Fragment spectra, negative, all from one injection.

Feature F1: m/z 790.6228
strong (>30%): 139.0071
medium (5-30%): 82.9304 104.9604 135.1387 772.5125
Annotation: Tentative composition C44H87NO8P-. The selected precursor is its M+2 isotope peak. RT 1100 s. Energy setting: 30.

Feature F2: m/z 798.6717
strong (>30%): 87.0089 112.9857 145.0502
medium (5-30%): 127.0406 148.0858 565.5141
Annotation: No formula scored well. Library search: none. RT 1100 s. Energy setting: 30.

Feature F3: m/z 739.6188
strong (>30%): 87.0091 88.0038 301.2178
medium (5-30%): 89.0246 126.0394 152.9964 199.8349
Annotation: Candidate ion formulas, none certain: C43H83N2O7-, score 0.51. Under C43H83N2O7-: fragment formulas: 301.2178 C20H29O2-, 89.0246 C3H5O3-, 88.0038 C2H2NO3-, 87.0091 C3H3O3-. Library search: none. RT 1101 s. Energy setting: 30.

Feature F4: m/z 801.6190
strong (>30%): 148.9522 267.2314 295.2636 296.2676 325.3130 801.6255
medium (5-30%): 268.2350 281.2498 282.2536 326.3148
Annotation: Composition C45H87NO8P-; not identified further. The selected precursor is its M+1 isotope peak. RT 1101 s. Energy setting: 30.

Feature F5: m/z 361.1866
strong (>30%): 57.0346 [C3H5O-] 59.0139 [C2H3O2-] 97.0661 [C6H9O-]
medium (5-30%): 120.1591 133.8736 199.0694 322.6604
Annotation: Tentative composition C17H29O8-. Estimated probability 0.65. RT 1102 s. Energy setting: 30.

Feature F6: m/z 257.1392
strong (>30%): 59.0138 [C2H3O2-] 87.0088 [C3H3O3-] 101.9179 153.0921 [C9H13O2-] 189.1131 [C9H17O4- loss of C4H4O] 192.8756 197.0824 [C10H13O4- loss of C3H8O] 213.1159 257.1405 [C13H21O5- precursor]
medium (5-30%): 102.9775
Annotation: Tentative composition C13H21O5-. Estimated probability 0.72. The spectrum may be mixed. RT 1103 s. Energy setting: 30.

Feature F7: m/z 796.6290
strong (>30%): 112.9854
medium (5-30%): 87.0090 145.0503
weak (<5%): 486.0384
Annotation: No formula scored well. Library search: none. RT 1103 s. Energy setting: 30.

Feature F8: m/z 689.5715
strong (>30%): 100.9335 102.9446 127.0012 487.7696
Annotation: Likely inorganic or metal-containing ion. Estimated probability 0.65. RT 1104 s. Energy setting: 30.

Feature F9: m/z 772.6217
strong (>30%): 121.0294 [C7H5O2-] 281.2497 295.2650 [C19H35O2-] 309.2798 [C20H37O2-] 650.6048
medium (5-30%): 282.2522 303.2321 [C20H31O2-] 304.2347 380.7006 772.6210 [C44H87NO7P- precursor]
Annotation: C44H87NO7P-; most likely C44H88NO7P as [M-H]-. No structure assigned. Estimated probability 0.75. The spectrum may be mixed. RT 1105 s. Energy setting: 30.

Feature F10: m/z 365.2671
strong (>30%): 283.2642 [C18H35O2- loss of C2H3NaO2]
medium (5-30%): 60.3511 61.5361 62.5738 74.8380 119.6781 188.5535 201.0275 365.2703 [C20H38NaO4- precursor]
Annotation: Tentative composition C20H38NaO4-. This ion alone may not settle the call. Estimated probability 0.73. RT 1105 s. Energy setting: 30.

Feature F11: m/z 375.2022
strong (>30%): 59.0137 [C2H3O2-]
medium (5-30%): 58.6070 77.6270 79.2719 97.0661 [C6H9O-] 143.0717 [C7H11O3-] 188.7540
Annotation: Composition C18H31O8-; not identified further. Estimated probability 0.98. The spectrum may be mixed. RT 1105 s. Energy setting: 30.

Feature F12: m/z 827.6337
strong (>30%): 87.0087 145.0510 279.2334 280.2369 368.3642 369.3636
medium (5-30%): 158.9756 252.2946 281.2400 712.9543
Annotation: Tentative composition C47H89NO8P-. The selected precursor is its M+1 isotope peak. RT 1105 s. Energy setting: 30.

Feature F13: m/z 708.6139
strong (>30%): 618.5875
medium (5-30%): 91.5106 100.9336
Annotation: Tentative composition C43H82NO6-. This ion alone may not settle the call. RT 1106 s. Energy setting: 30.

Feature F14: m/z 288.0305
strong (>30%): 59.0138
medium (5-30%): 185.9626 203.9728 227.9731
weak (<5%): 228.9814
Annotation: Candidate ion formulas, none certain: C11H12Cl2N3O2-, score 0.24. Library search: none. The spectrum may be mixed. RT 1107 s. Energy setting: 30.

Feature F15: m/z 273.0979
strong (>30%): 59.0139 [C2H3O2-] 87.0089 [C3H3O3-] 213.0780 273.0997 [C12H17O7- precursor]
medium (5-30%): 185.8782
Annotation: Composition C12H17O7-; not identified further. This scan alone may not settle the call. Estimated probability 0.97. The spectrum may be mixed. RT 1107 s. Energy setting: 30.

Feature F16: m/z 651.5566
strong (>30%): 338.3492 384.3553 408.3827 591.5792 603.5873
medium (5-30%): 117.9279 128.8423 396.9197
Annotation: Likely inorganic or metal-containing ion. Estimated probability 0.65. The spectrum may be mixed. RT 1109 s. Energy setting: 30.

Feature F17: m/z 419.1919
strong (>30%): 59.0140 [C2H3O2-]
medium (5-30%): 51.4106 89.2221 113.0614 [C6H9O2-] 118.2800 157.5273 268.0036
Annotation: Tentative composition C19H31O10-. Estimated probability 0.64. The spectrum may be mixed. RT 1109 s. Energy setting: 30.

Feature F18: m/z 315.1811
strong (>30%): 59.0138 [C2H3O2-] 87.0090 [C3H3O3-]
medium (5-30%): 73.0295 [C3H5O2-] 127.0412 139.0753 190.9384 191.1202 251.0024 255.2337
Annotation: Composition C16H27O6-; not identified further. This scan alone may not settle the call. Estimated probability 0.97. The spectrum may be mixed. RT 1109 s. Energy setting: 30.

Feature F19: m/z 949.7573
strong (>30%): 168.0430 [C4H11NO4P-] 664.6240 [C42H82NO4-] 665.6274 875.7210 [C49H100N2O8P- loss of C3H6O2]
medium (5-30%): 876.7220
weak (<5%): 283.2648 [C18H35O2-]
Annotation: C52H106N2O10P-; most likely C50H103N2O8P as [M+CH3COO]-. No structure assigned. Estimated probability 0.88. RT 1113 s. Energy setting: 30.

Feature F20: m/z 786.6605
strong (>30%): 121.0293 [C7H5O2-] 664.6249 [C42H82NO4-]
medium (5-30%): 665.6263
weak (<5%): 422.4019
Annotation: Tentative composition C49H88NO6-. This ion alone may not settle the call. Estimated probability 0.64. RT 1114 s. Energy setting: 30.

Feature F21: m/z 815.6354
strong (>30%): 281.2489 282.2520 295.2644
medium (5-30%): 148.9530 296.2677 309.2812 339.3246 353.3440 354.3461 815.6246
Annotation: Composition C46H89NO8P-; not identified further. The selected precursor is its M+1 isotope peak. RT 1117 s. Energy setting: 30.

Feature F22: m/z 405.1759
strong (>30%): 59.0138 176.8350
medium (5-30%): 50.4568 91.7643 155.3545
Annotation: Composition C18H29O10-; not identified further. This scan alone may not settle the call. RT 1117 s. Energy setting: 30.

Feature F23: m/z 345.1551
strong (>30%): 59.0138 [C2H3O2-] 87.0086 [C3H3O3-]
medium (5-30%): 60.8410 65.6592 86.7638 104.5854 203.2669 208.2841 258.5503 345.1541 [C16H25O8- precursor]
Annotation: Composition C16H25O8-; not identified further. This scan alone may not settle the call. Estimated probability 0.96. RT 1118 s. Energy setting: 30.

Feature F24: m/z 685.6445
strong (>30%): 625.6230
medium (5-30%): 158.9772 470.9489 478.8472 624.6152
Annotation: Likely inorganic or metal-containing ion. Estimated probability 0.65. The spectrum may be mixed. RT 1120 s. Energy setting: 30.

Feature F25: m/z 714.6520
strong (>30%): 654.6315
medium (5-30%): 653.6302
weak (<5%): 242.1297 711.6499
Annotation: Precursor loses C2H4O2 to 654.6315. Candidate ion formulas, none certain: C43H89NO4P-, score 0.32. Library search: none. RT 1121 s. Energy setting: 30.

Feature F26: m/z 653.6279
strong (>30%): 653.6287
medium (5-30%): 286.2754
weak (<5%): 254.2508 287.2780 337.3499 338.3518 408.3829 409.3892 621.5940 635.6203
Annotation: Composition C41H82NO4-; not identified further. The selected precursor is its M+1 isotope peak. RT 1121 s. Energy setting: 30.

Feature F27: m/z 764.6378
strong (>30%): 100.9338 129.0556 [C6H9O3-] 141.0169 [C4H6NaO4-] 289.2153 [C17H30NaO2-] 303.2325 [C20H31O2-] 486.5787
medium (5-30%): 96.9563
Annotation: Tentative composition C44H87NNaO7-. This ion alone may not settle the call. Estimated probability 0.75. RT 1121 s. Energy setting: 30.

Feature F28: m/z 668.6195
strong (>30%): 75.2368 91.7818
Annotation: Tentative composition C41H82NO5-. This scan alone may not settle the call. RT 1122 s. Energy setting: 30.

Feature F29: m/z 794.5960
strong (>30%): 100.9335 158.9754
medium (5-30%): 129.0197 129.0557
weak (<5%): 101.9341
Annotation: No formula scored well. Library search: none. RT 1124 s. Energy setting: 30.

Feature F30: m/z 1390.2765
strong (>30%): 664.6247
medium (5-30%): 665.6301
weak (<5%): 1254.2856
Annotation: Tentative composition C86H169N2O10-. This ion alone may not settle the call. Some main peaks are unassigned, so the spectrum may be mixed. RT 1125 s. Energy setting: 30.

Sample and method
Source: Caenorhabditis elegans
Mass spectrometer: Thermo Orbitrap ID-X Tribrid
Preparation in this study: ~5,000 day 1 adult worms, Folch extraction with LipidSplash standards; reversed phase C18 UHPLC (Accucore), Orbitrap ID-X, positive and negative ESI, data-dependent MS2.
Time: day 1 adult
Material: whole worms (day 1 adults)
Medium: NGM plates with OP50, 51 mM NaCl
Method: negative mode lipidomics, C18
Genotype: wild type
Data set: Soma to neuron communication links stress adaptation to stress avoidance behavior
